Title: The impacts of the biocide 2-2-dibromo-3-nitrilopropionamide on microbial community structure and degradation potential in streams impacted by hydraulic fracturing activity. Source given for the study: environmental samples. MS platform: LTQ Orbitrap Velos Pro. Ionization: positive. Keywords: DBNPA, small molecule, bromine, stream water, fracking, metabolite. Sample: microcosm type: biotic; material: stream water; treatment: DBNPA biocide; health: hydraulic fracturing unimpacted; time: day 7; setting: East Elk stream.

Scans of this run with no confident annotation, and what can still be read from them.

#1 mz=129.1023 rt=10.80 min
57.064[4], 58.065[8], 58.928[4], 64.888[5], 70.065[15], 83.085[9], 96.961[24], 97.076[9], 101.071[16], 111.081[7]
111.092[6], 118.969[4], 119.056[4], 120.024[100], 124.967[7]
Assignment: Likely formula C6H12N2O ([M+H]+, ion C6H13N2O+). Some main peaks are unassigned, so the spectrum may be mixed.

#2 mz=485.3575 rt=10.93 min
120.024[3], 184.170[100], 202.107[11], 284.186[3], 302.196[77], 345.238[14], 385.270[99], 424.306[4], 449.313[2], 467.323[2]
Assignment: Tentative formulas, best first: C26H49N2O6+ (score 0.36, explains 94%).

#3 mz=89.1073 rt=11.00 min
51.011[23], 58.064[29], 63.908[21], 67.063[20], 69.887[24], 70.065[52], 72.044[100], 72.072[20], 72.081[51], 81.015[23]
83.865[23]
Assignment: Likely formula C4H12N2 ([M+H]+, ion C4H13N2+). Some main peaks are unassigned, so the spectrum may be mixed.

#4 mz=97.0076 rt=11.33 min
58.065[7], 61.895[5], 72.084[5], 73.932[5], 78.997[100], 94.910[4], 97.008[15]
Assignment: Losses from the precursor: H2O to 78.997.

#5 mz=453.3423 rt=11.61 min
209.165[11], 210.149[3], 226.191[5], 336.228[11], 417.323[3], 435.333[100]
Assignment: [M+H]+ of C24H44N4O4; best candidate, uncertain: O=C1CCCCC(=O)NCCCCCCNC(=O)CCCCC(=O)NCCCCCCN1. Class: Lactams.
Candidates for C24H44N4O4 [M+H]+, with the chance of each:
  64% O=C1CCCCC(=O)NCCCCCCNC(=O)CCCCC(=O)NCCCCCCN1
  8% O=C1CCCCCNC(=O)CCCCCNC(=O)CCCCCNC(=O)CCCCCN1
  28% not listed
Annotated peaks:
  209.165: C12H21N2O+
  226.191: C12H24N3O+
  336.228: C18H30N3O3+
  435.333: C24H43N4O3+ (loss of H2O)

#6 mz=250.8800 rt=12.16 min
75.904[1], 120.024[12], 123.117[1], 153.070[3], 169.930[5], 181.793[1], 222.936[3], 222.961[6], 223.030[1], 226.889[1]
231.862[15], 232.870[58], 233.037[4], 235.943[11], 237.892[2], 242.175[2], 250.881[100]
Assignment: Likely inorganic or metal-containing ion.

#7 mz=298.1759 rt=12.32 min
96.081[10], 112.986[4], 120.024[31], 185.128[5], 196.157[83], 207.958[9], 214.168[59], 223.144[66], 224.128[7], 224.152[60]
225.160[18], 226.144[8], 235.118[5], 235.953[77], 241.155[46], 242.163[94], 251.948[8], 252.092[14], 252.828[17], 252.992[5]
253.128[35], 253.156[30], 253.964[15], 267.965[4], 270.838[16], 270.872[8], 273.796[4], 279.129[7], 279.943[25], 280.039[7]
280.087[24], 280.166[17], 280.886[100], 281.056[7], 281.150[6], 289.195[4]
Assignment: Ion formula probably C14H24N3O4+. This ion alone may not settle the call.
Annotated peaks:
  96.081: C6H10N+
  185.128: C9H17N2O2+
  223.144: C12H19N2O2+ (loss of C2H5NO2)
  224.128: C12H18NO3+ (loss of C2H6N2O)
  224.152: C12H20N2O2+•
  225.160: C12H21N2O2+ (loss of C2H3NO2)
  226.144: C12H20NO3+ (loss of C2H4N2O)
  241.155: C12H21N2O3+ (loss of C2H3NO)
  253.156: C13H21N2O3+ (loss of CH3NO)
  280.166: C14H22N3O3+ (loss of H2O)
  281.150: C14H21N2O4+ (loss of NH3)

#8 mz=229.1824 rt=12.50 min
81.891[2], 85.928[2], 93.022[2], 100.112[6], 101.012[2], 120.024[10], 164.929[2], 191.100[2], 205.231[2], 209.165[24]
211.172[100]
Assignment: Losses from the precursor: H2O to 211.172.

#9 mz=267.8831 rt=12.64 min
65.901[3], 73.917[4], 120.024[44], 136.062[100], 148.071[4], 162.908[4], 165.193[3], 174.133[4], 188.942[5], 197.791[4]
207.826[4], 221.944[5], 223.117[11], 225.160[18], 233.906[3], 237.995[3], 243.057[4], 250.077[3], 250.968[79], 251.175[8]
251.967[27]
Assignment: Likely inorganic or metal-containing ion.

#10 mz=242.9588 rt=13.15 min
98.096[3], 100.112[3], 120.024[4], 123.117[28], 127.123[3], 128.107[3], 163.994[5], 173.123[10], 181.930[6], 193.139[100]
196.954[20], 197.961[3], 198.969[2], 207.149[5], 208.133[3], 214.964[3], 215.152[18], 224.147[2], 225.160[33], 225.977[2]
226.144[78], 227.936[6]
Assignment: Reads as iron adduct ion (FeC7H7O6+).

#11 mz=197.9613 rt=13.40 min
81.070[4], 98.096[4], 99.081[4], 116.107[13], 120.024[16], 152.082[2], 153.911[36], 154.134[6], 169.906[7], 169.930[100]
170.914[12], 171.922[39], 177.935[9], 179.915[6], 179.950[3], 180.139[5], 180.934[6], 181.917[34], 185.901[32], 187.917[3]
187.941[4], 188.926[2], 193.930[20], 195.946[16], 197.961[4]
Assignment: Likely inorganic or metal-containing ion.

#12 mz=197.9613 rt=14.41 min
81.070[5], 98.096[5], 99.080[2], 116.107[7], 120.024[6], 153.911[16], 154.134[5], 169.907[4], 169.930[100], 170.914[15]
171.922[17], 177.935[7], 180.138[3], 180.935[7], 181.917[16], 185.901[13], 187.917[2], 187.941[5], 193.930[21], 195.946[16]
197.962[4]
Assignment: Likely inorganic or metal-containing ion.

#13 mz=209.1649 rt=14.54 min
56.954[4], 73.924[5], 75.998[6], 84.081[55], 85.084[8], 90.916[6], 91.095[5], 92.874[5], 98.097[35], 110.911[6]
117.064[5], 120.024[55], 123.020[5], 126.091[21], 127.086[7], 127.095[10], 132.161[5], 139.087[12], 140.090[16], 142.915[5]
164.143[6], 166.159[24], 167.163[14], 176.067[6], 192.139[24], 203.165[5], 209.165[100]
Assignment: Likely formula C12H20N2O ([M+H]+, ion C12H21N2O+). This scan alone may not settle the call.
Annotated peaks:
  84.081: C5H10N+
  98.097: C6H12N+
  126.091: C7H12NO+ (loss of C5H9N)
  127.086: C6H11N2O+ (loss of C6H10)
  139.087: C7H11N2O+ (loss of C5H10)
  164.143: C11H18N+ (loss of CH3NO)
  166.159: C11H20N+ (loss of HNCO)
  192.139: C12H18NO+ (loss of NH3)
  209.165: C12H21N2O+ precursor

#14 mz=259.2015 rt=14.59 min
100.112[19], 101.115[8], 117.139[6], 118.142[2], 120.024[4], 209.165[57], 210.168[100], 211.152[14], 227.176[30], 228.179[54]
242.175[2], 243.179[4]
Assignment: Likely formula C13H26N2O3 ([M+H]+, ion C13H27N2O3+). Some main peaks are unassigned, so the spectrum may be mixed.

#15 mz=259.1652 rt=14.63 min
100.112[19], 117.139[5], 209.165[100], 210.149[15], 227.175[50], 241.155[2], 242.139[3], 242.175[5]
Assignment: Likely formula C12H22N2O4 ([M+H]+, ion C12H23N2O4+).

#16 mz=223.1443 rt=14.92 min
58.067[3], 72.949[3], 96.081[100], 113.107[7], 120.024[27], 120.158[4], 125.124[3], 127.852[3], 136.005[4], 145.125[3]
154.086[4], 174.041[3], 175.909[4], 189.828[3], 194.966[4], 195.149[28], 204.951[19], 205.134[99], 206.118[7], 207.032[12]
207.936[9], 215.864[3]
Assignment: Ion formula probably C12H19N2O2+. This ion alone may not settle the call.
Annotated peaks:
  96.081: C6H10N+
  113.107: C6H13N2+
  195.149: C11H19N2O+ (loss of CO)
  205.134: C12H17N2O+ (loss of H2O)
  206.118: C12H16NO2+ (loss of NH3)
